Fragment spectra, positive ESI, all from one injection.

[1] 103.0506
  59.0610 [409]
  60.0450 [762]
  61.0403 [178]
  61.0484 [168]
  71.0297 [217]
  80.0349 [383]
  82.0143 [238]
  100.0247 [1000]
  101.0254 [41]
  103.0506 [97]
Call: C3H7N2O2+; most likely C3H6N2O2 as [M+H]+. No structure assigned. Some main peaks are unassigned, so the spectrum may be mixed. Retention 920 s.

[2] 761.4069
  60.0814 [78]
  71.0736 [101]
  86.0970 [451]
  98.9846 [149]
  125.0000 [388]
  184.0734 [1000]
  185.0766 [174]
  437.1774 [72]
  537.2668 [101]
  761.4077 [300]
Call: Fragments with one fitting formula: 86.0970 C5H12N+, 60.0814 C3H10N+. Retention 919 s.

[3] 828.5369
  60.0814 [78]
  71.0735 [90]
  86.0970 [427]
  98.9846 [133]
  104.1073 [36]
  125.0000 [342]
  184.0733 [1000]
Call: Ion formula probably C44H79NO11P+. Confidence 0.87. Retention 919 s.
Peak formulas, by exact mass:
184.0733 C5H15NO4P+
125.0000 C2H6O4P+
98.9846 H4O4P+
86.0970 C5H12N+
60.0814 C3H10N+

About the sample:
Source: Arabidopsis thaliana
Instrument: Q Exactive
Preparation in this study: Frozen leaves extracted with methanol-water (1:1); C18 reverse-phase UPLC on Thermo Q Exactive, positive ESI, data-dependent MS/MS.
Run details: material: leaves; extract: methanol-water (1:1); setting: far-red enriched light; treatment: wounding; time: 3 h after wounding; genotype: wild type (Col); method: C18 reverse phase, positive ESI, Q Exactive
Study: Athaliana WT mutant 0-6h positive mode
